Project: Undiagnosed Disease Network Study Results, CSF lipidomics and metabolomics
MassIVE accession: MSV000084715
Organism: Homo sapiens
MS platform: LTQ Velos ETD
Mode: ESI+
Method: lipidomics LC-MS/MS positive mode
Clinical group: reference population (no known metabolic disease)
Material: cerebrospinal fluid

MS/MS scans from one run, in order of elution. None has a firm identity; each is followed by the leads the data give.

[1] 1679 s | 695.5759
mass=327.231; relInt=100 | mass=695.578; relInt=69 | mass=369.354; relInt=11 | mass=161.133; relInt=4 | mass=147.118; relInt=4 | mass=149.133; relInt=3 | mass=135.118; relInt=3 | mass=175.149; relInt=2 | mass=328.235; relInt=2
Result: Likely the lipid CE 20:4 (C47H76O2, [M+Na]+). Estimated probability 0.80.
Fragment ions: 161.133 = C12H17+; 327.231 = C22H31O2+; 695.578 = precursor

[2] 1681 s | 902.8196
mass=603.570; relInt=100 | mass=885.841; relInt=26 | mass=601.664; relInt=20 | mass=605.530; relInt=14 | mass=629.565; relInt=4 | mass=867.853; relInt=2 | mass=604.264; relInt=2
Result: Ion formula probably C57H108NO6+.
Fragment ions: 601.664 = C43H85+; 603.570 = C40H75O3+

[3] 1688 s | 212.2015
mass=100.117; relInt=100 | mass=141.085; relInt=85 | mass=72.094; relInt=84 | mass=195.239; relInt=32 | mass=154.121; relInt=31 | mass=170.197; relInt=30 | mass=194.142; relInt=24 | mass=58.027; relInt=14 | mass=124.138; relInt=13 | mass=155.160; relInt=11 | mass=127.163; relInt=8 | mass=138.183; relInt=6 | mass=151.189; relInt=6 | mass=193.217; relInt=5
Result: Ion formula probably C13H26NO+. This scan alone may not settle the call. Much of the strong signal is not assigned to this ion.

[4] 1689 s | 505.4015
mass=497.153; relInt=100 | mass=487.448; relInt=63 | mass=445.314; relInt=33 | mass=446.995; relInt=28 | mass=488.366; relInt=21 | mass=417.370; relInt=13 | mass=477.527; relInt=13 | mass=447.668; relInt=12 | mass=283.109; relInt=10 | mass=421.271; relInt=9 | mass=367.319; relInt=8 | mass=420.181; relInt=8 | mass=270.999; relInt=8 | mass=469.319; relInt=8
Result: Ion formula probably C30H53N2O4+. This scan alone may not settle the call.

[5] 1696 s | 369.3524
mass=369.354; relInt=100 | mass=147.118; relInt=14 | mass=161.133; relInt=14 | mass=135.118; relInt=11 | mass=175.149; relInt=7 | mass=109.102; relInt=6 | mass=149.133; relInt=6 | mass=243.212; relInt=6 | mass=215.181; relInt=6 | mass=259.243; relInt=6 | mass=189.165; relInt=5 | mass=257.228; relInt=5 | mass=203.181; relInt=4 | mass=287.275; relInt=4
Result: Tentatively Cholesterol, CC(C)CCCC(C)C1CCC2C3CC=C4CC(O)CCC4(C)C3CCC12C (C27H46O, [M+H-H2O]+). Class: Steroids and steroid derivatives. Estimated probability 0.61.
Fragment ions: 109.102 = C8H13+; 135.118 = C10H15+; 147.118 = C11H15+; 149.133 = C11H17+; 161.133 = C12H17+; 175.149 = C13H19+; 189.165 = C14H21+; 203.181 = C15H23+; 215.181 = C16H23+; 287.275 = C21H35+; 369.354 = precursor
Ranked candidates for C27H46O [M+H-H2O]+: Cholesterol, CC(C)CCCC(C)C1CCC2C3CC=C4CC(O)CCC4(C)C3CCC12C 0.61; none of these 0.39

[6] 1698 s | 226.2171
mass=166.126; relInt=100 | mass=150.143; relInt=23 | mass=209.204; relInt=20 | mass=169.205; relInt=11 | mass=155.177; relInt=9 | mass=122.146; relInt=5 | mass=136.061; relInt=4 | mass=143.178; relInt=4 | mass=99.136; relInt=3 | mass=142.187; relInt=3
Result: Ion formula probably C14H28NO+. This scan alone may not settle the call.

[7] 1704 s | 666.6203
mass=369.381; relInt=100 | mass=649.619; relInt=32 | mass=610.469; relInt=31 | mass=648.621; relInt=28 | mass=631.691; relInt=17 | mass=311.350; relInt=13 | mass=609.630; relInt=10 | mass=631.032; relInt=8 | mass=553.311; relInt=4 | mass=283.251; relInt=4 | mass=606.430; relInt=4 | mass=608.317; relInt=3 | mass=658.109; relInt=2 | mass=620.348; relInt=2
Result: The ion is C45H80NO2+. This scan alone may not settle the call. Much of the strong signal is not assigned to this ion.

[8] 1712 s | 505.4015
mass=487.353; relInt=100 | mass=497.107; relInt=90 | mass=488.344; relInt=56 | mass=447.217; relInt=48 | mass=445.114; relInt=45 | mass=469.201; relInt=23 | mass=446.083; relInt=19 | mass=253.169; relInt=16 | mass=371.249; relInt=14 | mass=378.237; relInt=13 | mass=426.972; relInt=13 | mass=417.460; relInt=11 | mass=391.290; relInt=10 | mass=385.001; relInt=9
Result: Ion formula probably C30H53N2O4+. This scan alone may not settle the call.

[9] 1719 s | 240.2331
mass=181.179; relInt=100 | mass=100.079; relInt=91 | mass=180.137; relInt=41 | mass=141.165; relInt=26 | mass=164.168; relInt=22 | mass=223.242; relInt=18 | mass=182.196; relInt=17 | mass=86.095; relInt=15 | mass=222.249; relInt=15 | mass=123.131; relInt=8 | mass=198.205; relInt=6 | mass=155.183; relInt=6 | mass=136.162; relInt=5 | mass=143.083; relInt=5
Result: Ion formula probably C15H30NO+. This scan alone may not settle the call.

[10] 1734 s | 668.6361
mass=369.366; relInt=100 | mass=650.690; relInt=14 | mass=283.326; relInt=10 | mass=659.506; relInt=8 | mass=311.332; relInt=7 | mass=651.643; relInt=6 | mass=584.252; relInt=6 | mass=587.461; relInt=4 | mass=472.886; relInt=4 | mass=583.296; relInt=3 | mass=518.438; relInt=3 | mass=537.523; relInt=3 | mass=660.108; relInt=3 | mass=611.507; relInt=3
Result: Ion formula probably C45H82NO2+. This scan alone may not settle the call. Much of the strong signal is not assigned to this ion.

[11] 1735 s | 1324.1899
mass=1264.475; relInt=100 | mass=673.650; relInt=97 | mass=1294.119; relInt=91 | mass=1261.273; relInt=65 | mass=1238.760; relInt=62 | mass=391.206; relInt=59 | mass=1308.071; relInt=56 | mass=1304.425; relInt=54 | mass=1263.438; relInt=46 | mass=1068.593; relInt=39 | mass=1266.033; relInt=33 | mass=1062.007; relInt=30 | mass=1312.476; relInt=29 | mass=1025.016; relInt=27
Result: Ion formula probably C90H156NaO4+. Another ion of the same compound would help confirm this.

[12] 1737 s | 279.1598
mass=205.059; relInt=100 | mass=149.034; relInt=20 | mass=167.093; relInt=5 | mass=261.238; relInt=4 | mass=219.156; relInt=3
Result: The ion is C16H23O4+. This scan alone may not settle the call. Much of the strong signal is not assigned to this ion.

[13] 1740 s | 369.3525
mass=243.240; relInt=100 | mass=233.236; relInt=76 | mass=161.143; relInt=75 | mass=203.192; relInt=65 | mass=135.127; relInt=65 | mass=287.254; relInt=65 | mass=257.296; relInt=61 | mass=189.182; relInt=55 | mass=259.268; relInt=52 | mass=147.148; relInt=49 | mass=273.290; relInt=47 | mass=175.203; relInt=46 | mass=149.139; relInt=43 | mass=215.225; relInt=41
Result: The ion is C27H45+. This scan alone may not settle the call. Much of the strong signal is not assigned to this ion.

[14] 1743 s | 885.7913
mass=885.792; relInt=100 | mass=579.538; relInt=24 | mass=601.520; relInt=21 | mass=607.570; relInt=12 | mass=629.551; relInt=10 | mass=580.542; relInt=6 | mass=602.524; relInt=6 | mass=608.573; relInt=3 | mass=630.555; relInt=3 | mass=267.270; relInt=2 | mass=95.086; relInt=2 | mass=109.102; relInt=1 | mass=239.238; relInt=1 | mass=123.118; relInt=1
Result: The ion is C55H106NaO6+.

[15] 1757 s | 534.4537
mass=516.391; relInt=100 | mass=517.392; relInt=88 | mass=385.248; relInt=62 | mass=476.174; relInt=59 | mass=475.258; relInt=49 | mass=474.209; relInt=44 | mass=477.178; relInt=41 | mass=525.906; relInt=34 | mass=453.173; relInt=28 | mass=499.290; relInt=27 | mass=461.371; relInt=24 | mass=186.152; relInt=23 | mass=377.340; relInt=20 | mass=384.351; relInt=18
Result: Ion formula probably C33H60NO4+. This scan alone may not settle the call.

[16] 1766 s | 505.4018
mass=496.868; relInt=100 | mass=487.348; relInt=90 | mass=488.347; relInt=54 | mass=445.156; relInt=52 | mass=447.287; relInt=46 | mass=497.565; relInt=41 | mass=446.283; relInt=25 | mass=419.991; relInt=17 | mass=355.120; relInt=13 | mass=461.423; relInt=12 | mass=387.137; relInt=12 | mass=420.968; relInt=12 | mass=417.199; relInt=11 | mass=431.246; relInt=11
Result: Ion formula probably C30H53N2O4+. This scan alone may not settle the call. Much of the strong signal is not assigned to this ion.

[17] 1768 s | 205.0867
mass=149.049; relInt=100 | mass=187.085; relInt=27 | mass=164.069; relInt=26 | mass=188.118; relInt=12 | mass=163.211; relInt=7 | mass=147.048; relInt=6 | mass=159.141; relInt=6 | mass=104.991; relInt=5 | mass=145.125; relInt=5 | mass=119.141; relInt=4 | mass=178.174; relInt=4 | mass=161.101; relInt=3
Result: Ion formula probably C12H13O3+. This scan alone may not settle the call.

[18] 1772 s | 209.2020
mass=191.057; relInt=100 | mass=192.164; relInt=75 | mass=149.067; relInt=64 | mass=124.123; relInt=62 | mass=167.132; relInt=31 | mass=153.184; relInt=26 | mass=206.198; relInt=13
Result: The ion is C13H25N2+. This scan alone may not settle the call.

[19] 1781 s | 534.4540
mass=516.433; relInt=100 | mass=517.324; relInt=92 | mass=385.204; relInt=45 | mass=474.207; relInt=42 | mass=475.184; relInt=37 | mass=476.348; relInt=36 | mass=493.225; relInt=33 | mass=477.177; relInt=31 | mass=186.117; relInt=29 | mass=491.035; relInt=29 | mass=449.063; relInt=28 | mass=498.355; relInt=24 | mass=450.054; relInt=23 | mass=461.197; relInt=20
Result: Ion formula probably C33H60NO4+.

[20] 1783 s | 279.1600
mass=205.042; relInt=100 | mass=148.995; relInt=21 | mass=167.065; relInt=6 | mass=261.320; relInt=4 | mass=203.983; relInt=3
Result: The ion is C16H23O4+. This scan alone may not settle the call. Much of the strong signal is not assigned to this ion.

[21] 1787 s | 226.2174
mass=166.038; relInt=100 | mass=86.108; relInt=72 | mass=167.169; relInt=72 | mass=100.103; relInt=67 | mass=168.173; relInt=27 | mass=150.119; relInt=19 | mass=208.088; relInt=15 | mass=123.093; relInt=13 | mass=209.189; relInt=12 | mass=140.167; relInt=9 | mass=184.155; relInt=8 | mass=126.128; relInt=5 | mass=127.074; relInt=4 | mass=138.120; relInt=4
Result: Ion formula probably C14H28NO+. This scan alone may not settle the call.

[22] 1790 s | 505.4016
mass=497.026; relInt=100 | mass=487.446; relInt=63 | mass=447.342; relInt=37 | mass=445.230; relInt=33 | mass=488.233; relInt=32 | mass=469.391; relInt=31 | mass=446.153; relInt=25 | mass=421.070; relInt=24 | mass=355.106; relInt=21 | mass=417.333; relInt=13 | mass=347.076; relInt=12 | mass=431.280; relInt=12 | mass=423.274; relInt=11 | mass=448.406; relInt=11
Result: Ion formula probably C30H53N2O4+. This scan alone may not settle the call.

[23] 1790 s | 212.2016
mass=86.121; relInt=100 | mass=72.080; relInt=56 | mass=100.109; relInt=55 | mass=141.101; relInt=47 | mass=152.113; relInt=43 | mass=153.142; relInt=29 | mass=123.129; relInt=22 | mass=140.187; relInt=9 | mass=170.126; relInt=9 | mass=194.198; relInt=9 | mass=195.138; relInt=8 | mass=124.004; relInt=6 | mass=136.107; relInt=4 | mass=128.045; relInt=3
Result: Ion formula probably C13H26NO+.

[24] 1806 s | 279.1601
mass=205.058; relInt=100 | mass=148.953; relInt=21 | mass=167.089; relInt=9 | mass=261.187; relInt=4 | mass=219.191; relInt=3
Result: The ion is C16H23O4+. This scan alone may not settle the call. Much of the strong signal is not assigned to this ion.

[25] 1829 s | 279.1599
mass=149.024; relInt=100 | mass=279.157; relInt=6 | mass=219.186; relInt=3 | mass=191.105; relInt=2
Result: [M+H]+ of C16H22O4; a weak lead is Dibutyl phthalate, CCCCOC(=O)c1ccccc1C(=O)OCCCC or something close to it. Class: Benzene and substituted derivatives. Estimated probability 0.52.
Fragment ions: 149.024 = C8H5O3+; 279.157 = precursor
Ranked candidates for C16H22O4 [M+H]+: Dibutyl phthalate, CCCCOC(=O)c1ccccc1C(=O)OCCCC 0.52; Diisobutyl phthalate, CC(C)COC(=O)c1ccccc1C(=O)OCC(C)C 0.06; Octyl hydrogen phthalate, CCCCCCCCOC(=O)c1ccccc1C(=O)O 0.05; none of these 0.37

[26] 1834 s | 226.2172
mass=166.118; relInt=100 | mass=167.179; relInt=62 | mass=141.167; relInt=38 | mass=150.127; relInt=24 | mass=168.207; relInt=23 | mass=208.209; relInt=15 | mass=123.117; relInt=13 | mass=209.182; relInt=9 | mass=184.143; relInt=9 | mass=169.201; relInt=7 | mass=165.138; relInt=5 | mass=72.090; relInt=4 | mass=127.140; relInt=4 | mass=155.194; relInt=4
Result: By mass alone: 167.179 C12H23+, 123.117 C9H15+.

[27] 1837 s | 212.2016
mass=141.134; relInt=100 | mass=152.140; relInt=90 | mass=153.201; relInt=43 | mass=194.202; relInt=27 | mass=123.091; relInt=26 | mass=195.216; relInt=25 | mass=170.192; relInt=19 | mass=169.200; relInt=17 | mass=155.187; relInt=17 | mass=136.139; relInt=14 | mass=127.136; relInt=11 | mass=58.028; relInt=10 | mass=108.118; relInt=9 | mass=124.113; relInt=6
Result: Ion formula probably C13H26NO+. This scan alone may not settle the call.

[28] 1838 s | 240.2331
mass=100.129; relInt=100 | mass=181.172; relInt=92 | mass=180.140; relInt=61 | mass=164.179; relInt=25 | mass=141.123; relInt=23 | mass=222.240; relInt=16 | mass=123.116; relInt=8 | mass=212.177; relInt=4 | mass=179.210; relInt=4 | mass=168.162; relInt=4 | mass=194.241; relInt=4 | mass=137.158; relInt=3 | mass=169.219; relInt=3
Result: Ion formula probably C15H30NO+. This scan alone may not settle the call.

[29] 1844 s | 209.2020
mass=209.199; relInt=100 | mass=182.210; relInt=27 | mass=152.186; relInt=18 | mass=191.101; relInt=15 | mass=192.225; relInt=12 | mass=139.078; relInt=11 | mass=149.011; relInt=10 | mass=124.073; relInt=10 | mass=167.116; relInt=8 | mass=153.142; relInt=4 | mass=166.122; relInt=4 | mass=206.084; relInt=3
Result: The ion is C13H25N2+. This scan alone may not settle the call.
